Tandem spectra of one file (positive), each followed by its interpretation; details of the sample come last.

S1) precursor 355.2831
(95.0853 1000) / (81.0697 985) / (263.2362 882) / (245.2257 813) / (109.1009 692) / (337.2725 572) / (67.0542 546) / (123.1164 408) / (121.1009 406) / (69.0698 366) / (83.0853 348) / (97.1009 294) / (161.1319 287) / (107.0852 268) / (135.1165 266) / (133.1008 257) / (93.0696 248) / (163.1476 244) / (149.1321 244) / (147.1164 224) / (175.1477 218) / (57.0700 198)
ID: Ion C21H39O4+, likely [M+H]+ of C21H38O4; structure open. It comes off at 7.5 min.
Assigned peaks: 337.2725 C21H37O3+ loss of H2O; 263.2362 C18H31O+ loss of C3H8O3; 245.2257 C18H29+; 175.1477 C13H19+; 163.1476 C12H19+; 161.1319 C12H17+; 149.1321 C11H17+; 147.1164 C11H15+; 135.1165 C10H15+; 133.1008 C10H13+; 123.1164 C9H15+; 121.1009 C9H13+; 109.1009 C8H13+; 107.0852 C8H11+; 97.1009 C7H13+; 95.0853 C7H11+; 93.0696 C7H9+; 83.0853 C6H11+; 81.0697 C6H9+; 69.0698 C5H9+; 67.0542 C5H7+; 57.0700 C4H9+

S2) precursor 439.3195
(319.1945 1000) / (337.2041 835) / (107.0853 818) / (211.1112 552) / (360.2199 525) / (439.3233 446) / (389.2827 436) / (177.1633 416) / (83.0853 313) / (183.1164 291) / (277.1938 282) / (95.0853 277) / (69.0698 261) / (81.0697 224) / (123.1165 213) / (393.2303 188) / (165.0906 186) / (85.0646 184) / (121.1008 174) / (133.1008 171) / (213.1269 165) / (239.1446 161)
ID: Ion formula probably C29H43O3+. This scan alone may not settle the call. It comes off at 7.6 min.
Assigned peaks: 439.3233 C29H43O3+ (precursor); 389.2827 C28H37O+ loss of CH6O2; 277.1938 C21H25+; 213.1269 C15H17O+; 211.1112 C15H15O+; 183.1164 C14H15+; 177.1633 C13H21+; 165.0906 C10H13O2+; 133.1008 C10H13+; 123.1165 C9H15+; 121.1008 C9H13+; 107.0853 C8H11+; 95.0853 C7H11+; 85.0646 C5H9O+; 83.0853 C6H11+; 81.0697 C6H9+; 69.0698 C5H9+

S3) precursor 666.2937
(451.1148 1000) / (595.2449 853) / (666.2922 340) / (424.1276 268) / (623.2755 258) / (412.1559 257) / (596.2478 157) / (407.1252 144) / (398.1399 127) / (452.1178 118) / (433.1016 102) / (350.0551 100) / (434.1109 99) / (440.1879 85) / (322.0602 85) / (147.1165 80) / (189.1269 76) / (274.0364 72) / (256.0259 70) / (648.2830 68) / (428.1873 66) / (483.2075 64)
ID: Low-mass fragments fit 147.1165 C11H15+. It comes off at 7.6 min.

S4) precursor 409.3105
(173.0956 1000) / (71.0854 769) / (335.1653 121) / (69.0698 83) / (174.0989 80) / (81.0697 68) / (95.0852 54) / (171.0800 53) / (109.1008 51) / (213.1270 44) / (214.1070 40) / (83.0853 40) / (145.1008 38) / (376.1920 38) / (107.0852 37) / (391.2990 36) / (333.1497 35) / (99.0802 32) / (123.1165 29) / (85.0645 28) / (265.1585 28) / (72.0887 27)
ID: Low-mass fragments fit 109.1008 C8H13+, 95.0852 C7H11+, 81.0697 C6H9+, 71.0854 C5H11+, 69.0698 C5H9+. It comes off at 7.5 min.

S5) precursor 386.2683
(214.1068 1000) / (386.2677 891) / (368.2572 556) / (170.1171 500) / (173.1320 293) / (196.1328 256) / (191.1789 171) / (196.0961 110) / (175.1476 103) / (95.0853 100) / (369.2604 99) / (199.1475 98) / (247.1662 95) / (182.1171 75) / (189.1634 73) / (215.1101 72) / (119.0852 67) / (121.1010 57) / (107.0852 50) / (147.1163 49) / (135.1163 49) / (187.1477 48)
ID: Ion C24H36NO3+, likely [M+H]+ of C24H35NO3; structure open. It comes off at 7.6 min.
Assigned peaks: 386.2677 C24H36NO3+ (precursor); 368.2572 C24H34NO2+ loss of H2O; 199.1475 C15H19+; 196.1328 C11H18NO2+; 196.0961 C10H14NO3+; 191.1789 C14H23+; 189.1634 C14H21+; 187.1477 C14H19+; 182.1171 C10H16NO2+; 175.1476 C13H19+; 173.1320 C13H17+; 170.1171 C9H16NO2+; 147.1163 C11H15+; 135.1163 C10H15+; 121.1010 C9H13+; 119.0852 C9H11+; 107.0852 C8H11+; 95.0853 C7H11+

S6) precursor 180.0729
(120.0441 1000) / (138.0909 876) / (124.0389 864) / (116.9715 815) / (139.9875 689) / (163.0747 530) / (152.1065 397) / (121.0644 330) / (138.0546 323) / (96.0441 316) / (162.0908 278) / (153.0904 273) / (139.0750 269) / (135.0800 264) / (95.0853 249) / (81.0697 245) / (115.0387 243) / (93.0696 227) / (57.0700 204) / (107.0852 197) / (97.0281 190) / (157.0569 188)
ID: Low-mass fragments fit 107.0852 C8H11+, 97.0281 C5H5O2+, 96.0441 C5H6NO+, 57.0700 C4H9+. It comes off at 7.6 min.

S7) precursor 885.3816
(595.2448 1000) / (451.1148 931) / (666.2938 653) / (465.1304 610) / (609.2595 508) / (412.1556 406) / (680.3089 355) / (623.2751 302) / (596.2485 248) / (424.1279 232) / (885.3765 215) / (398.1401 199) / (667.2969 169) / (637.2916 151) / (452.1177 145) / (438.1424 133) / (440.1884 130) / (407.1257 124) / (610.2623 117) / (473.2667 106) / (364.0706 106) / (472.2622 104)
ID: No confident match or formula. It comes off at 7.7 min.

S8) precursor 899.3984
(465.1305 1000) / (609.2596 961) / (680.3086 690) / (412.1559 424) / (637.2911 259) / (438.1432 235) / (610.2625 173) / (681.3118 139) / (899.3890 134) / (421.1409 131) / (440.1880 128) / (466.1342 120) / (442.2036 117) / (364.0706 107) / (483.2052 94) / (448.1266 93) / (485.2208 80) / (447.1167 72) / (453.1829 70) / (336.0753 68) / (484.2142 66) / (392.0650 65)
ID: Ion formula probably C42H68KO18+. This ion alone may not settle the call. It comes off at 7.6 min.
Assigned peaks: 637.2911 C25H49O18+; 609.2596 C23H45O18+; 485.2208 C20H37O13+; 483.2052 C20H35O13+; 438.1432 C23H27KO6+•; 364.0706 C19H17KO5+•

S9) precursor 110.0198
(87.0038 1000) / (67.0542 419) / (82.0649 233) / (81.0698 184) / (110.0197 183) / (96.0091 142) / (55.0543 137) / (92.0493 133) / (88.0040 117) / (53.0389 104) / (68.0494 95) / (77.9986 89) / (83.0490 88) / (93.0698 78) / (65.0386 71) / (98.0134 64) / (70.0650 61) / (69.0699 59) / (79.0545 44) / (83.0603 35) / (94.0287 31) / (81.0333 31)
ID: Likely magnesium adduct ion: MgC2H4N3O+. This scan alone may not settle the call. It comes off at 7.7 min.

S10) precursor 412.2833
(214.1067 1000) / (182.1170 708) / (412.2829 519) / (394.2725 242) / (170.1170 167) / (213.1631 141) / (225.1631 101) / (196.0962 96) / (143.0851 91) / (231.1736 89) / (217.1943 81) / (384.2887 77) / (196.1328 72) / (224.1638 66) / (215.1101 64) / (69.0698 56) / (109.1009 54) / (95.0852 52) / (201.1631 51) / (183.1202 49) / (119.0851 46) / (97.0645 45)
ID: Ion formula C26H38NO3+; adduct and structure open. Likely class: Prenol lipids. It comes off at 7.6 min.
Assigned peaks: 412.2829 C26H38NO3+ (precursor); 394.2725 C26H36NO2+ loss of H2O; 384.2887 C25H38NO2+ loss of CO; 231.1736 C16H23O+; 225.1631 C17H21+; 224.1638 C13H22NO2+; 217.1943 C16H25+; 213.1631 C16H21+; 201.1631 C15H21+; 196.1328 C11H18NO2+; 196.0962 C10H14NO3+; 182.1170 C10H16NO2+; 170.1170 C9H16NO2+; 143.0851 C11H11+; 119.0851 C9H11+; 109.1009 C8H13+; 97.0645 C6H9O+; 95.0852 C7H11+; 69.0698 C5H9+

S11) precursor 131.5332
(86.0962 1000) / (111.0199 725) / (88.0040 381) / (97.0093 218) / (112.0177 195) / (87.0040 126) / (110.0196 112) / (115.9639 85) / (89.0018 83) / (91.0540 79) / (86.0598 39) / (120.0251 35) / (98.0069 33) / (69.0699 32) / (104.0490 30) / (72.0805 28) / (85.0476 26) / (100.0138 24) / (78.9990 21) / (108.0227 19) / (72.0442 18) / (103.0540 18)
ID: Unknown. It comes off at 7.6 min.

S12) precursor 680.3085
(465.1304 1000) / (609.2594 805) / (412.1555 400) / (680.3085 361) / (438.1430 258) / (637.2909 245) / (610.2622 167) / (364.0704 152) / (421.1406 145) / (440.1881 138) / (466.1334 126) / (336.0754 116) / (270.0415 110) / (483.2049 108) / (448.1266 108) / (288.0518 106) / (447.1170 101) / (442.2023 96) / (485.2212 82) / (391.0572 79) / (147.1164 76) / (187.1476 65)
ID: Low-mass fragments fit 147.1164 C11H15+. It comes off at 7.7 min.

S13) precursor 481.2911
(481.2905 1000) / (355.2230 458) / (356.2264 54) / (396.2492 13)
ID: Ion C28H42NaO5+, likely [M+Na]+ of C28H42O5; structure open. Likely class: Prenol lipids. It comes off at 7.6 min.
Candidates for C28H42O5 [M+Na]+, with the chance of each: Chaxine B, CC(C)C(C)C=CC(C)C1CCC2C(=CC(=O)OC3(C)CCC(O)CC3=O)C(=O)CCC21C: 30%; CC(C)C(C)C=CC(C)C1CCC2C(=CC(=O)OC3CCC(C)(O)C(=O)C3)C(=O)CCC21C: 5%; other: 65%
Assigned peaks: 481.2905 C28H42NaO5+ (precursor); 355.2230 C21H32NaO3+

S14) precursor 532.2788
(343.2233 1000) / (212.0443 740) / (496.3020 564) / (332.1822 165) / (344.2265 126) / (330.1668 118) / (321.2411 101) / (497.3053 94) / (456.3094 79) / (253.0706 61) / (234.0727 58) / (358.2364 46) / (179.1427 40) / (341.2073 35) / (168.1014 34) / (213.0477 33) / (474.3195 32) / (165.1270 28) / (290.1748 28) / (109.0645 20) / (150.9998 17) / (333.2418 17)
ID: Ion formula probably C28H44ClNNaO5+. It comes off at 7.5 min.
Assigned peaks: 496.3020 C28H43NNaO5+ loss of HCl; 456.3094 C28H42NO4+ loss of H2ClNaO; 358.2364 C22H32NO3+; 343.2233 C20H32NaO3+; 332.1822 C17H27NNaO4+; 330.1668 C17H25NNaO4+; 321.2411 C20H33O3+; 234.0727 C10H13NNaO4+; 212.0443 C8H12ClNNaO2+

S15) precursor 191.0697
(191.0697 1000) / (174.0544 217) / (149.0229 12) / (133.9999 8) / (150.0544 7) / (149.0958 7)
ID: Likely calcium adduct ion: CaC5H15N2O3+. This scan alone may not settle the call. It comes off at 7.6 min.

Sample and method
Species: Alternaria
MS platform: Q Exactive
Study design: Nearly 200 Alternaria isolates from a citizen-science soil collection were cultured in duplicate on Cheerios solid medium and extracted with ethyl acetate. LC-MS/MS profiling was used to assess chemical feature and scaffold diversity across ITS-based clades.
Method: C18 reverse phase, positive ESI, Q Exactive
Extract: ethyl acetate
Material: fungal culture extract
Time: 3 weeks
Study: Chemical and Genetic Fungal Diversity
Accession: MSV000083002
